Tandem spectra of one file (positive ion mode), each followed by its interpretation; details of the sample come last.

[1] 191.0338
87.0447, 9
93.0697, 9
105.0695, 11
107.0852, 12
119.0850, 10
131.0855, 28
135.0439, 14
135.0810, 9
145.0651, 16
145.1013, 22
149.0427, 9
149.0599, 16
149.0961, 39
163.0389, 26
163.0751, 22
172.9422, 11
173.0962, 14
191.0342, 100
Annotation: Composition C10H7O4+; not identified further. Eluted at 0.6 min.

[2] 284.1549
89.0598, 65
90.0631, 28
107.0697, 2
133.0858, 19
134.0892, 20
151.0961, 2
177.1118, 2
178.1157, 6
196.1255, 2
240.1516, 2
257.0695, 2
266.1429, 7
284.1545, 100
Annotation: No annotation. Eluted at 1.2 min.

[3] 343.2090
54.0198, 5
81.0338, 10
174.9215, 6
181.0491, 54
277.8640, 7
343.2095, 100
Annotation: Best ion formula, uncertain: C16H32NaO6+. Eluted at 1.3 min.

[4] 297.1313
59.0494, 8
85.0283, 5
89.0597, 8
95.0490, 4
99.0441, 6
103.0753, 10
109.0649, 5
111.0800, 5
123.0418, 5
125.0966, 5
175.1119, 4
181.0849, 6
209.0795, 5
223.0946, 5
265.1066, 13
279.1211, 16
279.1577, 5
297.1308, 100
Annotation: Best ion formula, uncertain: C13H22NaO6+. A better scan would help confirm this. Eluted at 2.3 min.
Peaks:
- 59.0494: C3H7O+
- 85.0283: C4H5O2+
- 89.0597: C4H9O2+
- 95.0490: C6H7O+
- 99.0441: C5H7O2+
- 103.0753: C5H11O2+
- 109.0649: C7H9O+
- 111.0800: C7H11O+
- 123.0418: C5H8NaO2+
- 125.0966: C8H13O+
- 175.1119: C12H15O+
- 223.0946: C10H16NaO4+ (loss of C3H6O2)
- 279.1211: C13H20NaO5+ (loss of H2O)
- 297.1308: C13H22NaO6+ (precursor)

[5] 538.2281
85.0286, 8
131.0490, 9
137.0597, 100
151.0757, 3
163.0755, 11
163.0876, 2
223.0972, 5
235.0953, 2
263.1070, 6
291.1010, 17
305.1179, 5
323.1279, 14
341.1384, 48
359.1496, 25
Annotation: Tentatively Matairesinoside, COc1cc(CC2COC(=O)C2Cc2ccc(OC3OC(CO)C(O)C(O)C3O)c(OC)c2)ccc1O or a related isomer (C26H32O11, [M+NH4]+). Likely class: Lignan glycosides. Eluted at 3.1 min.
Peaks:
- 85.0286: C4H5O2+
- 131.0490: C9H7O+
- 137.0597: C8H9O2+
- 163.0755: C10H11O2+
- 223.0972: C12H15O4+
- 263.1070: C18H15O2+
- 291.1010: C19H15O3+
- 341.1384: C20H21O5+
- 359.1496: C20H23O6+
Possible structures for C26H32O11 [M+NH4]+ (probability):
- Matairesinoside, COc1cc(CC2COC(=O)C2Cc2ccc(OC3OC(CO)C(O)C(O)C3O)c(OC)c2)ccc1O, p=52%
- Styraxlignolide d, COc1cc(CC2C(=O)OCC2Cc2ccc(OC3OC(CO)C(O)C(O)C3O)c(OC)c2)ccc1O, p=8%
- something else, p=40%

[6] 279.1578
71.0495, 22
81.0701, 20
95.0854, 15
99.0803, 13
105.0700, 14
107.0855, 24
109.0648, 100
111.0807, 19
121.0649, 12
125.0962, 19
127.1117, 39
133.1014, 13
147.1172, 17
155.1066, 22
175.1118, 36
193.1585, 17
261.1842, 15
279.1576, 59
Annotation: Neutral losses: C3H2O3 to 193.1585. Tentative formulas, best first: C10H24N4O3P+ (score 0.71, explains 96%). Top candidate: [M+H]+ of C10H23N4O3P. Under C10H24N4O3P+: fragment formulas: 107.0855 C8H11+, 105.0700 C8H9+, 95.0854 C7H11+, 81.0701 C6H9+. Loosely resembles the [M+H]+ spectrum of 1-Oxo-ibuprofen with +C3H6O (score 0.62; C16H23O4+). Eluted at 3.3 min.

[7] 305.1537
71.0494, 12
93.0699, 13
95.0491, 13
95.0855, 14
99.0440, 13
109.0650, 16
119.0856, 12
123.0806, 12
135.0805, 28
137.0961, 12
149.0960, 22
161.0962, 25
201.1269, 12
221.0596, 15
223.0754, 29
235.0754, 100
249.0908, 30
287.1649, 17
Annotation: Neutral losses: C4H8 to 249.0908. Tentative formulas, best first: C21H21O2+ (score 0.86, explains 95%). Top candidate: [M+H]+ of C21H20O2. Under C21H21O2+: fragment formulas: 249.0908 C17H13O2+, 235.0754 C16H11O2+, 223.0754 C15H11O2+, 221.0596 C15H9O2+, 201.1269 C14H17O+, 161.0962 C11H13O+, 149.0960 C10H13O+, 137.0961 C9H13O+, 135.0805 C9H11O+, 123.0806 C8H11O+, 119.0856 C9H11+, 109.0650 C7H9O+, 99.0440 C5H7O2+, 95.0855 C7H11+, 95.0491 C6H7O+, 93.0699 C7H9+, 71.0494 C4H7O+. Eluted at 3.4 min.

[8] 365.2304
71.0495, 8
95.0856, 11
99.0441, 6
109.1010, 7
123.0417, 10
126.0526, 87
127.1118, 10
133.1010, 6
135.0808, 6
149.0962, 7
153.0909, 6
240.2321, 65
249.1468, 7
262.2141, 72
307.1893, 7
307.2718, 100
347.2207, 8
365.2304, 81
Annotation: By mass alone: 149.0962 C10H13O+, 135.0808 C9H11O+, 133.1010 C10H13+, 127.1118 C8H15O+, 109.1010 C8H13+, 99.0441 C5H7O2+, 95.0856 C7H11+, 71.0495 C4H7O+. Eluted at 4.3 min.

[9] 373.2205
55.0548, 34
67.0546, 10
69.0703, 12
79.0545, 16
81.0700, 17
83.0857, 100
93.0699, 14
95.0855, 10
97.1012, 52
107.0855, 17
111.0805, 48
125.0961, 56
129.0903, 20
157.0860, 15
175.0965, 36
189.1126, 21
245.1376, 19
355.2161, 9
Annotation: Best ion formula, uncertain: C19H33O7+. Eluted at 4.5 min.
Peaks:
- 55.0548: C4H7+
- 67.0546: C5H7+
- 69.0703: C5H9+
- 79.0545: C6H7+
- 81.0700: C6H9+
- 83.0857: C6H11+
- 93.0699: C7H9+
- 95.0855: C7H11+
- 97.1012: C7H13+
- 107.0855: C8H11+
- 111.0805: C7H11O+
- 125.0961: C8H13O+
- 129.0903: C7H13O2+
- 157.0860: C8H13O3+
- 175.0965: C8H15O4+
- 189.1126: C9H17O4+
- 245.1376: C12H21O5+

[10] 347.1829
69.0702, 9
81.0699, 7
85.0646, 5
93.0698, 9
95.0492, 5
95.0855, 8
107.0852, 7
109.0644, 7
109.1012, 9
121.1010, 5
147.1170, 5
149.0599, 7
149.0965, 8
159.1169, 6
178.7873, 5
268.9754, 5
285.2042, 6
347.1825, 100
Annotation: Best ion formula, uncertain: C18H28NaO5+. This ion alone may not settle the call. Eluted at 4.8 min.
Peaks:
- 69.0702: C5H9+
- 81.0699: C6H9+
- 85.0646: C5H9O+
- 93.0698: C7H9+
- 95.0492: C6H7O+
- 95.0855: C7H11+
- 107.0852: C8H11+
- 109.0644: C7H9O+
- 109.1012: C8H13+
- 121.1010: C9H13+
- 147.1170: C11H15+
- 149.0599: C9H9O2+
- 149.0965: C10H13O+
- 159.1169: C12H15+
- 347.1825: C18H28NaO5+ (precursor)

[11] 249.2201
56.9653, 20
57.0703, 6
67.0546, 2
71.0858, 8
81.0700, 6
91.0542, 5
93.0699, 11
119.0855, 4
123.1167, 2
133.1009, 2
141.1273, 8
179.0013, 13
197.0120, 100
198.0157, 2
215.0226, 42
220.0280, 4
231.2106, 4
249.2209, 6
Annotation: By mass alone: 141.1273 C9H17O+, 93.0699 C7H9+, 81.0700 C6H9+, 71.0858 C5H11+, 57.0703 C4H9+. Eluted at 4.9 min.

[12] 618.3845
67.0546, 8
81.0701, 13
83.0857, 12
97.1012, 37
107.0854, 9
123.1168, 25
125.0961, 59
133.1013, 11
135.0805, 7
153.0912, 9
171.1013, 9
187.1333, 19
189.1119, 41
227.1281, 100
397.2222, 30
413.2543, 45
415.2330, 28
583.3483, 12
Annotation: Best ion formula, uncertain: C31H56NO11+. Eluted at 5.0 min.
Peaks:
- 67.0546: C5H7+
- 81.0701: C6H9+
- 83.0857: C6H11+
- 97.1012: C7H13+
- 107.0854: C8H11+
- 123.1168: C9H15+
- 125.0961: C8H13O+
- 133.1013: C10H13+
- 135.0805: C9H11O+
- 153.0912: C9H13O2+
- 171.1013: C9H15O3+
- 187.1333: C10H19O3+
- 189.1119: C9H17O4+
- 227.1281: C12H19O4+
- 397.2222: C21H33O7+
- 413.2543: C22H37O7+
- 415.2330: C21H35O8+
- 583.3483: C31H51O10+ (loss of H2O + NH3)

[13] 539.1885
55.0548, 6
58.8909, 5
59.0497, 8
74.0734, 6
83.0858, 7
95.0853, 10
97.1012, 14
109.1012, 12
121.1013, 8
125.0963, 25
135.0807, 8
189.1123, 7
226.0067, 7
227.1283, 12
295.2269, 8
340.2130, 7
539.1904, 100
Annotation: Best ion formula, uncertain: C27H32NaO10+. This ion alone may not settle the call. Eluted at 5.2 min.
Peaks:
- 55.0548: C4H7+
- 59.0497: C3H7O+
- 83.0858: C6H11+
- 95.0853: C7H11+
- 97.1012: C7H13+
- 109.1012: C8H13+
- 121.1013: C9H13+
- 125.0963: C8H13O+
- 135.0807: C9H11O+
- 189.1123: C9H17O4+
- 227.1283: C12H19O4+
- 539.1904: C27H32NaO10+ (precursor)

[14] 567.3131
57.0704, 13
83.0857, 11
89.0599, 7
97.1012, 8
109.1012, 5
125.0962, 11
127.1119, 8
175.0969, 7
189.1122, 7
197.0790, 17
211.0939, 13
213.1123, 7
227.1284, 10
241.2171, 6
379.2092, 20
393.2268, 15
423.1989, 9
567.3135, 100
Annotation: By mass alone: 127.1119 C8H15O+, 125.0962 C8H13O+, 109.1012 C8H13+, 97.1012 C7H13+, 89.0599 C4H9O2+, 83.0857 C6H11+. Often a marker: 89.0599 (polyethylene glycol unit); isomers are possible. Tentative formulas, best first: C28H48NaO10+ (score 0.22, explains 86%). Eluted at 5.5 min.

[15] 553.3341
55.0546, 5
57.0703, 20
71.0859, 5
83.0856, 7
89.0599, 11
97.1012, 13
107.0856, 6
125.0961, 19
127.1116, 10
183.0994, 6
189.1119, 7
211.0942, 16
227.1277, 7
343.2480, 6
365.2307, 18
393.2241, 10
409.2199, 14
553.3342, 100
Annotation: Best ion formula, uncertain: C28H50NaO9+. Eluted at 5.6 min.
Peaks:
- 55.0546: C4H7+
- 57.0703: C4H9+
- 71.0859: C5H11+
- 83.0856: C6H11+
- 89.0599: C4H9O2+
- 97.1012: C7H13+
- 107.0856: C8H11+
- 125.0961: C8H13O+
- 127.1116: C8H15O+
- 183.0994: C8H16NaO3+
- 189.1119: C9H17O4+
- 211.0942: C9H16NaO4+
- 227.1277: C12H19O4+
- 343.2480: C19H35O5+
- 365.2307: C19H34NaO5+
- 393.2241: C20H34NaO6+
- 409.2199: C20H34NaO7+
- 553.3342: C28H50NaO9+ (precursor)

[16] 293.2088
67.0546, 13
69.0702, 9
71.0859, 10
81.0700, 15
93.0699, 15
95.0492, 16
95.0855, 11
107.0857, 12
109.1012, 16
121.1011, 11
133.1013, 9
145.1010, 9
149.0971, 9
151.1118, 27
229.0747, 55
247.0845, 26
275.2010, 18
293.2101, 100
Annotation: By mass alone: 109.1012 C8H13+, 95.0855 C7H11+, 93.0699 C7H9+, 81.0700 C6H9+, 71.0859 C5H11+, 69.0702 C5H9+, 67.0546 C5H7+. Eluted at 5.6 min.

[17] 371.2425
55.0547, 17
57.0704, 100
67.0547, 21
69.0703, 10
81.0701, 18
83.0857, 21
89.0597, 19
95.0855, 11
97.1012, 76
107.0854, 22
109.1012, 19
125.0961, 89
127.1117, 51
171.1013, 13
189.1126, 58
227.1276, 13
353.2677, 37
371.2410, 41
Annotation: Best ion formula, uncertain: C20H35O6+. Eluted at 5.6 min.
Peaks:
- 55.0547: C4H7+
- 57.0704: C4H9+
- 67.0547: C5H7+
- 69.0703: C5H9+
- 81.0701: C6H9+
- 83.0857: C6H11+
- 89.0597: C4H9O2+
- 95.0855: C7H11+
- 97.1012: C7H13+
- 107.0854: C8H11+
- 109.1012: C8H13+
- 125.0961: C8H13O+
- 127.1117: C8H15O+
- 171.1013: C9H15O3+
- 189.1126: C9H17O4+
- 227.1276: C12H19O4+
- 371.2410: C20H35O6+ (precursor)

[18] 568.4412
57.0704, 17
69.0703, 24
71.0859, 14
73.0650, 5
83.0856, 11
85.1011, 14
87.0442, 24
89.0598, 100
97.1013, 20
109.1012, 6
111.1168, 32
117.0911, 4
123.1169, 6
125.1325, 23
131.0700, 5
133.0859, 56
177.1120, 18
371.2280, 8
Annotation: Best ion formula, uncertain: C29H62NO9+. Eluted at 5.7 min.
Peaks:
- 57.0704: C4H9+
- 69.0703: C5H9+
- 71.0859: C5H11+
- 73.0650: C4H9O+
- 83.0856: C6H11+
- 85.1011: C6H13+
- 87.0442: C4H7O2+
- 89.0598: C4H9O2+
- 97.1013: C7H13+
- 109.1012: C8H13+
- 111.1168: C8H15+
- 117.0911: C6H13O2+
- 123.1169: C9H15+
- 125.1325: C9H17+
- 131.0700: C6H11O3+
- 133.0859: C6H13O3+
- 177.1120: C8H17O4+
- 371.2280: C16H35O9+

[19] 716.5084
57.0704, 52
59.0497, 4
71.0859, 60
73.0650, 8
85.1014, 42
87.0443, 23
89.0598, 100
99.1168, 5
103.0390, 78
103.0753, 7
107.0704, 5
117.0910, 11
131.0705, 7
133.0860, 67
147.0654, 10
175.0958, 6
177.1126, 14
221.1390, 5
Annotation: By mass alone: 147.0654 C6H11O4+, 133.0860 C6H13O3+, 131.0705 C6H11O3+, 117.0910 C6H13O2+, 107.0704 C4H11O3+, 103.0753 C5H11O2+, 103.0390 C4H7O3+, 99.1168 C7H15+, 89.0598 C4H9O2+, 87.0443 C4H7O2+, 85.1014 C6H13+, 73.0650 C4H9O+, 71.0859 C5H11+, 57.0704 C4H9+. Often a marker: 133.0860 (polyethylene glycol unit), 89.0598 (polyethylene glycol unit); isomers are possible. Eluted at 5.8 min.

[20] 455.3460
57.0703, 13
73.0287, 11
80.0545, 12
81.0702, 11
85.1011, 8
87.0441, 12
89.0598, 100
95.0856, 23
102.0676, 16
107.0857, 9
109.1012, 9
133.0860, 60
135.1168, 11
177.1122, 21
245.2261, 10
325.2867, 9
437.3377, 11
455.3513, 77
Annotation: By mass alone: 135.1168 C10H15+, 133.0860 C6H13O3+, 109.1012 C8H13+, 107.0857 C8H11+, 95.0856 C7H11+, 89.0598 C4H9O2+, 87.0441 C4H7O2+, 85.1011 C6H13+, 81.0702 C6H9+, 73.0287 C3H5O2+, 57.0703 C4H9+. Often a marker: 133.0860 (polyethylene glycol unit), 89.0598 (polyethylene glycol unit); isomers are possible. Eluted at 6.2 min.

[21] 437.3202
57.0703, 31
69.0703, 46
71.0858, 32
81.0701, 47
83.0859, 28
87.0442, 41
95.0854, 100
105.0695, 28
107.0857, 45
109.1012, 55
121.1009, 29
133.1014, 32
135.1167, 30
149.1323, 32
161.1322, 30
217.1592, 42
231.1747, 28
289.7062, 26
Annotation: By mass alone: 161.1322 C12H17+, 149.1323 C11H17+, 135.1167 C10H15+, 133.1014 C10H13+, 121.1009 C9H13+, 109.1012 C8H13+, 107.0857 C8H11+, 105.0695 C8H9+, 95.0854 C7H11+, 87.0442 C4H7O2+, 83.0859 C6H11+, 81.0701 C6H9+, 71.0858 C5H11+, 69.0703 C5H9+, 57.0703 C4H9+. Eluted at 6.3 min.

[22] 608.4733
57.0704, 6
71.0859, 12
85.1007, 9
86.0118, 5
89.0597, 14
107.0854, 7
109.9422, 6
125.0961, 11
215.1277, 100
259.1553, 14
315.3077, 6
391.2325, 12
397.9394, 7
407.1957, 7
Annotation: Best ion formula, uncertain: C32H66NO9+. Eluted at 6.6 min.
Peaks:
- 57.0704: C4H9+
- 71.0859: C5H11+
- 85.1007: C6H13+
- 107.0854: C8H11+
- 125.0961: C8H13O+
- 215.1277: C11H19O4+

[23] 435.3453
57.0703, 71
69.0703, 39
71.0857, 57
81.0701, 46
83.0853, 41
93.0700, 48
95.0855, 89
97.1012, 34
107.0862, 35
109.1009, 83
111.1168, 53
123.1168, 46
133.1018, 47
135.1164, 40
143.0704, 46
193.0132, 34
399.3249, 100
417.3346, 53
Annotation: Neutral losses: H2O to 417.3346, 2 H2O to 399.3249. Tentative formulas, best first: C27H47O4+ (score 0.85, explains 82%). Under C27H47O4+: assigned ions: 399.3249 C27H43O2+, 143.0704 C7H11O3+, 135.1164 C10H15+, 133.1018 C10H13+, 123.1168 C9H15+, 111.1168 C8H15+, 109.1009 C8H13+, 107.0862 C8H11+, 97.1012 C7H13+, 95.0855 C7H11+, 93.0700 C7H9+, 83.0853 C6H11+, 81.0701 C6H9+, 71.0857 C5H11+, 69.0703 C5H9+, 57.0703 C4H9+. Eluted at 6.8 min.

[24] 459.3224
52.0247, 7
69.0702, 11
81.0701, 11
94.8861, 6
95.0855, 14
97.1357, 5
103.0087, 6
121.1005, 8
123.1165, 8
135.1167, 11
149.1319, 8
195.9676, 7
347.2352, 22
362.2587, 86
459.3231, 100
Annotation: Best ion formula, uncertain: C30H44NaO2+. This ion alone may not settle the call. Eluted at 6.9 min.
Peaks:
- 69.0702: C5H9+
- 81.0701: C6H9+
- 95.0855: C7H11+
- 121.1005: C9H13+
- 123.1165: C9H15+
- 135.1167: C10H15+
- 149.1319: C11H17+
- 347.2352: C23H32NaO+
- 362.2587: C24H35NaO+•
- 459.3231: C30H44NaO2+ (precursor)

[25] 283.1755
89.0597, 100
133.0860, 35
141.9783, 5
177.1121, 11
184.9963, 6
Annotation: Ion C12H27O7+, likely [M+H]+ of C12H26O7; structure open. Eluted at 7.3 min.
Peaks:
- 89.0597: C4H9O2+
- 133.0860: C6H13O3+
- 177.1121: C8H17O4+
Possible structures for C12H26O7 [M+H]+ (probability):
- Hexaethylene glycol, OCCOCCOCCOCCOCCOCCO, p=48%
- something else, p=52%

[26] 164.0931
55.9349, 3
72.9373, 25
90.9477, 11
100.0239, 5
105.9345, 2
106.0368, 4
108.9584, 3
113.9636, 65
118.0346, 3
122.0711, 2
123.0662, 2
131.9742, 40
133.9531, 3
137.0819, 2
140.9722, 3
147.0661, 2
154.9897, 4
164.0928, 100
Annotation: Best ion formula, uncertain: C7H10N5+. This spectrum alone may not be enough to confirm it. Some main peaks are unassigned, so the spectrum may be mixed. Eluted at 10.4 min.

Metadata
Organism: Homo sapiens
Mass spectrometer: Q Exactive
Preparation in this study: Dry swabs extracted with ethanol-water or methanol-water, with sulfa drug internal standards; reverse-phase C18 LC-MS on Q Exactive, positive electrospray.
Sample metadata: time: day 19; material: nasal cavity swab; clinical group: Staphylococcus aureus device infection; treatment: bacteriophage therapy with antibiotics; method: C18 reverse phase, positive ESI, Q Exactive; extract: ethanol-water (1:1)
Title: Bacteriophage
